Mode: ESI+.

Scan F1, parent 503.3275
strong (>30%): 391.2029 [C22H32O4P+] 363.1716 [C20H28O4P+]
medium (5-30%): 447.2660 [C26H40O4P+] 307.1094 [C16H20O4P+] 335.1408 [C18H24O4P+]
weak (<5%): 251.0461 419.2345
Interpretation: [M+H]+ of C30H47O4P; best candidate, uncertain: bis(2,4-ditert-butylphenyl) ethyl phosphate, CCOP(=O)(Oc1ccc(C(C)(C)C)cc1C(C)(C)C)Oc1ccc(C(C)(C)C)cc1C(C)(C)C. Likely class: Organic phosphoric acids and derivatives. Retention 41.3 min.
Possible structures for C30H47O4P [M+H]+ (probability): bis(2,4-ditert-butylphenyl) ethyl phosphate, CCOP(=O)(Oc1ccc(C(C)(C)C)cc1C(C)(C)C)Oc1ccc(C(C)(C)C)cc1C(C)(C)C 0.66; something else 0.34

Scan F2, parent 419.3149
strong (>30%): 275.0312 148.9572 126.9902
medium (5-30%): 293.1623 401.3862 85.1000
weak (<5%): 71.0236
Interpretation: Composition C26H43O4+; not identified further. This scan alone may not settle the call. Much of the strong signal is not assigned to this ion. Retention 41.4 min.

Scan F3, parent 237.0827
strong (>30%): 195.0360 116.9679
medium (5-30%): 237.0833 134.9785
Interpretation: Likely calcium adduct ion: CaC8H21O3S+. Retention 41.4 min.

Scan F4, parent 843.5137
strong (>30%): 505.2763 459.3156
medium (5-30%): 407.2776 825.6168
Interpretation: Ion formula probably C46H77NaO10P+. This scan alone may not settle the call. Retention 41.5 min.

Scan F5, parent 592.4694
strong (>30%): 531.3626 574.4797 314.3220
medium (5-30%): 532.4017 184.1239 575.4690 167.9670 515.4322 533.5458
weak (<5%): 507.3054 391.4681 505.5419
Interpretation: Composition C32H67NO6P+; not identified further. This scan alone may not settle the call. Much of the strong signal is not assigned to this ion. Retention 41.6 min.

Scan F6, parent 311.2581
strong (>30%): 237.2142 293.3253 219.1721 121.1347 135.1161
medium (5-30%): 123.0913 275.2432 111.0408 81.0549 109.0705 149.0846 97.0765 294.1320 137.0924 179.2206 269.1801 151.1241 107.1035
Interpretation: Composition C19H35O3+; not identified further. This scan alone may not settle the call. Much of the strong signal is not assigned to this ion. Retention 41.6 min.

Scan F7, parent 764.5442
strong (>30%): 623.5386 [C35H76O6P+] 746.6257
medium (5-30%): 401.3244 [C23H45O5+] 515.4239 [C30H60O4P+] 184.0467 364.2924 498.4429 437.3515 [C26H47NO4+•] 705.6840 502.4214 680.5583 [C37H79NO7P+] 579.5774 706.6314 524.3988 729.8847 557.6784 640.9294 305.3545
Interpretation: Ion formula probably C40H79NO10P+. Retention 41.6 min.

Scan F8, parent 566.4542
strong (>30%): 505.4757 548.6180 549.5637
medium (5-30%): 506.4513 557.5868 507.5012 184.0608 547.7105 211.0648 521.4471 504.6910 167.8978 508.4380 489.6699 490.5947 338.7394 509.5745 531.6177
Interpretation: Composition C30H65NO6P+; not identified further. This scan alone may not settle the call. Much of the strong signal is not assigned to this ion. Retention 41.7 min.

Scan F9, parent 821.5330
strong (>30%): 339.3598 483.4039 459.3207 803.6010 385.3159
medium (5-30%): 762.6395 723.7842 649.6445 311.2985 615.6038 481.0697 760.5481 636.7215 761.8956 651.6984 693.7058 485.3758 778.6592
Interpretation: Ion formula probably C46H78O10P+. This scan alone may not settle the call. Retention 41.7 min.

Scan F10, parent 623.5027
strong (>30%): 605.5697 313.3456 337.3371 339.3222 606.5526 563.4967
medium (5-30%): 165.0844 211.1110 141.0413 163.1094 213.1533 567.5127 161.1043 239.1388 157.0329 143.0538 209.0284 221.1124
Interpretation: Composition C41H67O4+; not identified further. This scan alone may not settle the call. Much of the strong signal is not assigned to this ion. Retention 41.8 min.

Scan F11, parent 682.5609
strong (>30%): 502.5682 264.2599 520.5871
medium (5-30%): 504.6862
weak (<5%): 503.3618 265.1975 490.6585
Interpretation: Composition C40H76NO7+; not identified further. This scan alone may not settle the call. Much of the strong signal is not assigned to this ion. Retention 41.8 min.

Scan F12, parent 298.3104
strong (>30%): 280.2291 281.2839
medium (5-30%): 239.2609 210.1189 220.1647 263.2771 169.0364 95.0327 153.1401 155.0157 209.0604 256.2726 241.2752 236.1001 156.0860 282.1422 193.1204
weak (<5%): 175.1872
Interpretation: Ion formula probably C19H40NO+. Retention 41.9 min.

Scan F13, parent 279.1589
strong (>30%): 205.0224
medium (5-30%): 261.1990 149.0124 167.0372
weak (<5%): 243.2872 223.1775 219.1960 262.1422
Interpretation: Composition C16H23O4+; not identified further. This scan alone may not settle the call. Much of the strong signal is not assigned to this ion. Retention 41.9 min.

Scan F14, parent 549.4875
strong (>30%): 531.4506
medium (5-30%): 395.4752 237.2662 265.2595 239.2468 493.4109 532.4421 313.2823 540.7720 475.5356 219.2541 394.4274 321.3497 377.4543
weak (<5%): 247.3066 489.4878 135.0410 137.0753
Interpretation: Composition C35H65O4+; not identified further. This scan alone may not settle the call. Much of the strong signal is not assigned to this ion. Retention 42.0 min.

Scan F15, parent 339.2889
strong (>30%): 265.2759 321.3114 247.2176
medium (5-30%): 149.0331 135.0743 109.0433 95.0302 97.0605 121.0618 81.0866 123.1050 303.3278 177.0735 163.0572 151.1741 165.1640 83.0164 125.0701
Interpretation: Composition C21H39O3+; not identified further. This scan alone may not settle the call. Much of the strong signal is not assigned to this ion. Retention 42.1 min.

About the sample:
Sample origin: Homo sapiens
MS platform: LTQ Orbitrap Velos
Sample: method: lipidomics, positive mode; time: 0 hours; material: Calu-3 2B4 cells; treatment: MERS-CoV delta16 mutant infection
Project: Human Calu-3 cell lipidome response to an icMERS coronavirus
